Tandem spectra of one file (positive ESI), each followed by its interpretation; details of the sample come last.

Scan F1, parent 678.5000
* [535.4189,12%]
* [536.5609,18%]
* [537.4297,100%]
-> Reads as inorganic or metal-containing ion. This scan alone may not settle the call. Estimated probability 0.78. RT = 1084 s

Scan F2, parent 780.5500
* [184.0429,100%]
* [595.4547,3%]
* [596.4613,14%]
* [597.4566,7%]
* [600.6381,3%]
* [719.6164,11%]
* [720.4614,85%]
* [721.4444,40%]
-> Best ion formula, uncertain: C44H79NO8P+. Some main peaks are unassigned, so the spectrum may be mixed. RT = 1062 s

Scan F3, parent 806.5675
* [184.0000,100%] = C3H7NO6P+
* [621.4017,3%]
* [622.4583,14%] = C36H65NO5P+
* [623.4553,6%]
* [745.5273,8%]
* [746.4413,69%]
* [747.4183,31%]
-> A weak lead: PC 38:6, C46H80NO8P, [M+H]+. This scan alone may not settle the call. Estimated probability 0.64. RT = 1070 s

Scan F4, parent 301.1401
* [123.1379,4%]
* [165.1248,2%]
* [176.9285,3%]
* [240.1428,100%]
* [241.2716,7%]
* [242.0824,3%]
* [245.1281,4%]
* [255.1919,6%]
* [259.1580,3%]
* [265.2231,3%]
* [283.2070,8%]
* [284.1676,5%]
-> The ion is C16H22NaO4+. Another ion of the same compound would help confirm this. RT = 1079 s

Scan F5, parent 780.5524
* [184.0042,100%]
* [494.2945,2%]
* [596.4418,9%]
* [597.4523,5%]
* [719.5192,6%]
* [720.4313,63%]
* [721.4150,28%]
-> Best ion formula, uncertain: C44H79NO8P+. RT = 1030 s

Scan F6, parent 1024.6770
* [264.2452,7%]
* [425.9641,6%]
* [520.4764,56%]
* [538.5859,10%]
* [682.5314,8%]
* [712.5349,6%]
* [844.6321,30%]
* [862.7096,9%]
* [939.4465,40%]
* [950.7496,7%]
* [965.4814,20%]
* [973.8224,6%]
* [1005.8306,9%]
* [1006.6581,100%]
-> Best ion formula, uncertain: C52H98NO18+. This scan alone may not settle the call. RT = 1067 s

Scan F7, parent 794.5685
* [184.0152,100%] = C7H7NO3P+
* [609.5502,3%]
* [610.4878,12%]
* [611.5240,7%]
* [653.5945,3%]
* [733.6411,7%]
* [734.4718,67%]
* [735.4634,35%]
-> Best ion formula, uncertain: C45H81NO8P+. RT = 1087 s

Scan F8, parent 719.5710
* [183.9919,100%] = C7H5O4P+•
* [595.4169,22%]
* [701.4614,19%]
-> A weak lead: SM 34:1;O3, C39H79N2O7P, [M+H]+. This scan alone may not settle the call. Estimated probability 0.53. RT = 1049 s

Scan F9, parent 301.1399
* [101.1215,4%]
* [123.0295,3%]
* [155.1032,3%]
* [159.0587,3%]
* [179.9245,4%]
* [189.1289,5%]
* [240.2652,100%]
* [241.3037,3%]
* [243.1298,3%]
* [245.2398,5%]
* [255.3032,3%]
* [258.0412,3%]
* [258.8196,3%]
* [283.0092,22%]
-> The ion is C16H22NaO4+. Another ion of the same compound would help confirm this. RT = 1049 s

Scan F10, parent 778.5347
* [146.9818,66%] = C2H5NaO4P+
* [184.0733,4%]
* [313.2735,3%]
* [441.2379,2%]
* [463.2221,4%] = C23H37NaO6P+
* [573.4878,32%] = C37H65O4+
* [595.4698,100%]
* [719.4620,22%] = C39H69NaO8P+ (C3H9N lost)
* [778.5366,7%] = C42H78NNaO8P+ (precursor)
-> Best ion formula, uncertain: C42H78NNaO8P+. Class: Glycerophospholipids. Estimated probability 0.51. RT = 1075 s

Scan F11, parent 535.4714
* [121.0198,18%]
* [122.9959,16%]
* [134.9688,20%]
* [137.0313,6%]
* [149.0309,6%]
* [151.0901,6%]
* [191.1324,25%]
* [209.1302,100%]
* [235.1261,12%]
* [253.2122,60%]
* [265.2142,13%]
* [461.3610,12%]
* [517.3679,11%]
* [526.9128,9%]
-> The ion is C34H63O4+. This scan alone may not settle the call. Some main peaks are unassigned, so the spectrum may be mixed. RT = 1078 s

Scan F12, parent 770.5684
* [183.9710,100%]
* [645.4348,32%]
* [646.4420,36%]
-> Best ion formula, uncertain: C43H81NO8P+. Some main peaks are unassigned, so the spectrum may be mixed. RT = 1086 s

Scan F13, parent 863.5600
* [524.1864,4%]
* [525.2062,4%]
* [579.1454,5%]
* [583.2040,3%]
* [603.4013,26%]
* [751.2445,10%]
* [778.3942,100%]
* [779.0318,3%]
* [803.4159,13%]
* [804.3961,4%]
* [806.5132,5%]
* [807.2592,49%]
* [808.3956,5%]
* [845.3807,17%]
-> Best ion formula, uncertain: C45H84O13P+. This scan alone may not settle the call. Some main peaks are unassigned, so the spectrum may be mixed. RT = 1036 s

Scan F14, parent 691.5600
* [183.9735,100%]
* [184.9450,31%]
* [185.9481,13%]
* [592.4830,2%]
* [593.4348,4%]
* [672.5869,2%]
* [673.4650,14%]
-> Reads as inorganic or metal-containing ion. Estimated probability 0.65. RT = 1031 s

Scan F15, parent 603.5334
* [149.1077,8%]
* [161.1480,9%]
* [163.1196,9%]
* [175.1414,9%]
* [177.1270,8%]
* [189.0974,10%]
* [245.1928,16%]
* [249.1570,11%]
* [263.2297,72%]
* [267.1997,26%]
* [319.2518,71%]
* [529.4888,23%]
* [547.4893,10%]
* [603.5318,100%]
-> Best ion formula, uncertain: C39H71O4+. This scan alone may not settle the call. Some main peaks are unassigned, so the spectrum may be mixed. RT = 1040 s

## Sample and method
Source: Homo sapiens
Instrument: LTQ Velos ETD
Study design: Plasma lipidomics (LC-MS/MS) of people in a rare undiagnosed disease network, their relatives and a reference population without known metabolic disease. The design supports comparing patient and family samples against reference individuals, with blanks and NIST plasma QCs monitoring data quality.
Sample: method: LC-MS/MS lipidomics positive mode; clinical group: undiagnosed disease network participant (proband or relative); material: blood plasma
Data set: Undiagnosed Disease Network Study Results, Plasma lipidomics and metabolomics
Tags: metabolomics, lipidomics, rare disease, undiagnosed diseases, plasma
